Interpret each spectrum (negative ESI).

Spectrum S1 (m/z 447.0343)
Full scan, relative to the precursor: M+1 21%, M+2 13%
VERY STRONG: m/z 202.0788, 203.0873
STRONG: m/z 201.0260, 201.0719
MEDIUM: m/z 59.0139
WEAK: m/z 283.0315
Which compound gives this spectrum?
Low-mass fragments fit 59.0139 C2H3O2-. No formula scored well. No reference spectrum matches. Retention time: 2.5 min. Energy setting: 40.

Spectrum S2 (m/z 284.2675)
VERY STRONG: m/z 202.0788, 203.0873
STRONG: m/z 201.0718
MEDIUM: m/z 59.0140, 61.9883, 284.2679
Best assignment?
Composition C18H35O2-; not identified further. The selected precursor is its M+1 isotope peak. Retention time: 2.5 min. Energy setting: 40.

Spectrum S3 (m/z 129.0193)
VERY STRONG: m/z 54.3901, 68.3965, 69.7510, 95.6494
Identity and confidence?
Composition C5H5O4-; not identified further. This scan alone may not settle the call. Much of the strong signal is not assigned to this ion. Retention time: 2.5 min. Energy setting: 50.

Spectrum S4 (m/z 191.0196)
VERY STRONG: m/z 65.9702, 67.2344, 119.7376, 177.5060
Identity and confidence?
Ion formula probably C6H7O7-. This scan alone may not settle the call. Much of the strong signal is not assigned to this ion. Retention time: 2.6 min. Energy setting: 30.

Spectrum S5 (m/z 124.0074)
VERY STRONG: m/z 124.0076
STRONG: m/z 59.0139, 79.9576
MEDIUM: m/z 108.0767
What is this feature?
C2H6NO3S-; most likely C2H7NO3S as [M-H]-. No structure assigned. The spectrum may be mixed. Retention time: 2.6 min. Energy setting: 30.
Peak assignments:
59.0139: C2H3O2- (H3NOS lost)
124.0076: C2H6NO3S- (precursor)
Chance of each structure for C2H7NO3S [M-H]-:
Taurine, NCCS(=O)(=O)O: 0.49
dimethylsulfamic acid, CN(C)S(=O)(=O)O: 0.05
2-aminoethanesulfinoperoxoic acid, NCCS(=O)OO: 0.04
none of these: 0.42

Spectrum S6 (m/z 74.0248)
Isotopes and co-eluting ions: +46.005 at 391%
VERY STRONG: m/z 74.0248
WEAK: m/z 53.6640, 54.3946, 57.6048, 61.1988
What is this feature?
Composition C2H4NO2-; not identified further. This scan alone may not settle the call. Retention time: 2.6 min. Energy setting: 20.

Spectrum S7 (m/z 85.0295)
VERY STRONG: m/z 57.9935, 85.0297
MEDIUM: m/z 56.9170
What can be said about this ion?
Composition C4H5O2-; not identified further. Another ion of the same compound would help confirm this. The spectrum may be mixed. Retention time: 2.6 min. Energy setting: 10.

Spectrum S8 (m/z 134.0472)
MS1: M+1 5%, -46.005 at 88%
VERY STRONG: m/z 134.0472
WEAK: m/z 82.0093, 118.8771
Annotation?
Composition C5H4N5-; not identified further. This scan alone may not settle the call. Retention time: 2.6 min. Energy setting: 10.

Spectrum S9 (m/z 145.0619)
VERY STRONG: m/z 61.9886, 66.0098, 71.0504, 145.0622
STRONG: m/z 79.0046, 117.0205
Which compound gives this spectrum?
Composition C5H9N2O3-; not identified further. The spectrum may be mixed. Retention time: 2.7 min. Energy setting: 30.

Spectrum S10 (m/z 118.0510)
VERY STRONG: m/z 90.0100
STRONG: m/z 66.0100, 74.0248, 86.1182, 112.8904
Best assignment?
Ion formula probably C4H8NO3-. The spectrum may be mixed. Retention time: 2.7 min. Energy setting: 25.

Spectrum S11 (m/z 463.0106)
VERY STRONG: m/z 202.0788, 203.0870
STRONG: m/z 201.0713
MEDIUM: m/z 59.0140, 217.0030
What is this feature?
Low-mass fragments fit 59.0140 C2H3O2-. Formula candidates: C20H13Cl2N2O7- (73% of fragment height). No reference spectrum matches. Retention time: 2.7 min. Energy setting: 40.

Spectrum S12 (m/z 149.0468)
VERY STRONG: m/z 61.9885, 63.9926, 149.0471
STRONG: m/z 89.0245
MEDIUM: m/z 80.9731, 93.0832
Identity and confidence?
Ion formula probably C6H5N4O-. The spectrum may be mixed. Retention time: 2.9 min. Energy setting: 10.

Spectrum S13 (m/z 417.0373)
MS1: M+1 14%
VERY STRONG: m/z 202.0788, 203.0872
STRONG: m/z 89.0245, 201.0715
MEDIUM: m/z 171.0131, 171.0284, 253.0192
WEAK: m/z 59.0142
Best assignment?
Low-mass fragments fit 89.0245 C3H5O3-. Formula candidates: C13H15N4O8P2- (96% of fragment height); C16H12F3N2O6S- (100% of fragment height). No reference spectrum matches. Retention time: 2.9 min. Energy setting: 40.

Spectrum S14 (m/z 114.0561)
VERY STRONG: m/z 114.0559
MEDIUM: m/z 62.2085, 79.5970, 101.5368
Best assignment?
Composition C5H8NO2-; not identified further. This scan alone may not settle the call. Retention time: 2.9 min. Energy setting: 40.

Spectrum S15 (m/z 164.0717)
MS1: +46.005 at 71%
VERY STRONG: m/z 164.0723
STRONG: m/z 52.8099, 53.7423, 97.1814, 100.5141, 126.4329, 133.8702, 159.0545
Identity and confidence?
Ion formula probably C9H10NO2-. This scan alone may not settle the call. Much of the strong signal is not assigned to this ion. Retention time: 3.0 min. Energy setting: 10.

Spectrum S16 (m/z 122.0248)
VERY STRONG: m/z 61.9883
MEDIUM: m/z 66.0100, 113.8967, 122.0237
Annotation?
Ion formula probably C6H4NO2-. Much of the strong signal is not assigned to this ion. The spectrum may be mixed. Retention time: 3.1 min. Energy setting: 70.

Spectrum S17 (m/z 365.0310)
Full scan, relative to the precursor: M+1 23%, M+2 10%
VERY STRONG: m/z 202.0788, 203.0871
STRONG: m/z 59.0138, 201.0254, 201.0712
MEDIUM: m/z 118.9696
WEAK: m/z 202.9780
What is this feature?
Low-mass fragments fit 59.0138 C2H3O2-. Formula candidates: C20H13O3S2- (66% of fragment height). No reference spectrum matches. Retention time: 3.2 min. Energy setting: 40.

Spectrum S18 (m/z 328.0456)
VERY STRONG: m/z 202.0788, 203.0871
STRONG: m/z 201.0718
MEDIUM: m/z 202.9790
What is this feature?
Formula candidates: C16H15BrN3- (58% of fragment height). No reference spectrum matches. Retention time: 3.2 min. Energy setting: 50.

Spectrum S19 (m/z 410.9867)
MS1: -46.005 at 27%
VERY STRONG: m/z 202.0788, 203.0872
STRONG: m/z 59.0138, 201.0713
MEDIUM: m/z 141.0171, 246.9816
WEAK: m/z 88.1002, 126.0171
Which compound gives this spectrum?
Low-mass fragments fit 59.0138 C2H3O2-. Formula candidates: C18H13Cl2O5S- (70% of fragment height). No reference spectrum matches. Retention time: 3.2 min. Energy setting: 40.

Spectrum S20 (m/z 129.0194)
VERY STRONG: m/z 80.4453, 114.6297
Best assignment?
Ion formula probably C5H5O4-. This scan alone may not settle the call. Much of the strong signal is not assigned to this ion. Retention time: 3.2 min. Energy setting: 50.

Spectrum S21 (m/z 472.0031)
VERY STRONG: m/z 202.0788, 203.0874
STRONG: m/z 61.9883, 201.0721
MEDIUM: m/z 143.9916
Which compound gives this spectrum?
Likely copper adduct ion: CuC14H16N3O10Na-. Retention time: 3.2 min. Energy setting: 40.

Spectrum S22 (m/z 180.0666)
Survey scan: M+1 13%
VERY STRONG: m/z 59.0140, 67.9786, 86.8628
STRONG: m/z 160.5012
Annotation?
C9H10NO3-; most likely C9H11NO3 as [M-H]-. No structure assigned. Much of the strong signal is not assigned to this ion. Retention time: 3.3 min. Energy setting: 40.

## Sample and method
Acquired on: Thermo Orbitrap Exploris 120
Preparation in this study: 25 mg colon homogenized in 80% methanol, extracted at -20°C, dried, reconstituted; HILIC (Atlantis BEH Z-HILIC) LC-MS on Orbitrap Exploris 120, negative ESI, m/z 70-1050; pooled QC.
This injection: run type: pooled QC; method: QC scan range m/z 70-1050; material: Colon; chromatography: HILIC; Atlantis Premier BEH Z-HILIC Column (2.1 × 100 mm, 1.7 μm)
Data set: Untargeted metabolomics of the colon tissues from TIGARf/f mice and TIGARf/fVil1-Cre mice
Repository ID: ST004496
